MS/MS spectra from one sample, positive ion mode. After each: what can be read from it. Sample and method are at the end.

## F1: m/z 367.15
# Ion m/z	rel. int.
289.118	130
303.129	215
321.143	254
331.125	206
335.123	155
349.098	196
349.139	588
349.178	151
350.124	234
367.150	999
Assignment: Unknown. Retention 174 s.

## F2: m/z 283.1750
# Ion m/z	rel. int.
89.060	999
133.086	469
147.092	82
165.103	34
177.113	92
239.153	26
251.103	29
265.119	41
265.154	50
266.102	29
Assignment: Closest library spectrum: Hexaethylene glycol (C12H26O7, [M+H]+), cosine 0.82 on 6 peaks; too weak to name it. Low-mass fragments fit 147.092 C9H11N2+, 133.086 C6H13O3+, 89.060 C4H9O2+. Retention 176 s.

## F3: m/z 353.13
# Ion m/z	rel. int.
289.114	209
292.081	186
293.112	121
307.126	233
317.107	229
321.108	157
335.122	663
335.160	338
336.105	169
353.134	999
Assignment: Likely calcium adduct ion: CaC11H27N3O5S+. Retention 175 s.

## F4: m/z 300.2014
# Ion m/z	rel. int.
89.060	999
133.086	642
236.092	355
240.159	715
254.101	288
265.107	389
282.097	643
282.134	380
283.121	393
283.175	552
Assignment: Low-mass fragments fit 89.060 C4H9O2+. Retention 178 s.

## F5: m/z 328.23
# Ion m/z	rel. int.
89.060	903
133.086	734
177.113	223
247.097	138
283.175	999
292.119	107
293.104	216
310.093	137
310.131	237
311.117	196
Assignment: Low-mass fragments fit 89.060 C4H9O2+. Retention 173 s.

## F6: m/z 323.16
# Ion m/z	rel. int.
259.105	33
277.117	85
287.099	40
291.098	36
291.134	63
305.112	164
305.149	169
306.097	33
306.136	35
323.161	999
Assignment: No annotation. Retention 178 s.

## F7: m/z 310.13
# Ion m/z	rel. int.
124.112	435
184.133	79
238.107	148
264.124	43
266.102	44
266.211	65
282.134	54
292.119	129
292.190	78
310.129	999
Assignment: Low-mass fragments fit 124.112 C8H14N+. Retention 175 s.

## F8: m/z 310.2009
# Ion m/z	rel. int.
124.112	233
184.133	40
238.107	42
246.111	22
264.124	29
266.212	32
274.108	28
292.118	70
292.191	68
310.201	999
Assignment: Low-mass fragments fit 124.112 C8H14N+. Retention 176 s.

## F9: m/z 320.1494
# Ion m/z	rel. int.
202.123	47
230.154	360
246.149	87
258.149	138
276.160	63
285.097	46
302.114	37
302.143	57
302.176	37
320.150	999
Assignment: Not annotated. Retention 173 s.

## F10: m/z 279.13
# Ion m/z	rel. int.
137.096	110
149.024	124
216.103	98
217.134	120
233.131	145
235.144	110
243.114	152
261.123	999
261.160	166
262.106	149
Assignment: Low-mass fragments fit 137.096 C9H13O+. Retention 172 s.

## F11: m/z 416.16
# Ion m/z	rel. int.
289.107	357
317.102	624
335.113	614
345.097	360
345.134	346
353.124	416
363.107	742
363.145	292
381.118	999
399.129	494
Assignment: Unknown. Retention 177 s.

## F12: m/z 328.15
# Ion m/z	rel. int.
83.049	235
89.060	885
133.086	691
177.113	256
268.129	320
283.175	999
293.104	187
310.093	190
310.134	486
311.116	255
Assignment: Low-mass fragments fit 133.086 C6H13O3+, 89.060 C4H9O2+, 83.049 C5H7O+. Retention 171 s.

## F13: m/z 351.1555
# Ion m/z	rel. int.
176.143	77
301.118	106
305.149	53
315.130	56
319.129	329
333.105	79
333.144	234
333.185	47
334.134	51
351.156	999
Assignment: Unknown. Retention 178 s.

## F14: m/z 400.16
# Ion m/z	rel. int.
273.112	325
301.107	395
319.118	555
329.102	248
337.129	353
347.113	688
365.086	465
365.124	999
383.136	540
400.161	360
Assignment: Unknown. Retention 177 s.

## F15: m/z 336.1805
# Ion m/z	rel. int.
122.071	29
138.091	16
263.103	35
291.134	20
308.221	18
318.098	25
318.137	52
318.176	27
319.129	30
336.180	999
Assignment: Low-mass fragments fit 122.071 C6H8N3+. Retention 171 s.

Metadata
Source given for the study: environmental samples
Mass spectrometer: Q Exactive
Preparation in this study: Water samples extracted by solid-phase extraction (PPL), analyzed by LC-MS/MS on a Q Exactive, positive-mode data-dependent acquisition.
Setting: coral reef, Moorea
Extract: solid-phase extraction (PPL)
Material: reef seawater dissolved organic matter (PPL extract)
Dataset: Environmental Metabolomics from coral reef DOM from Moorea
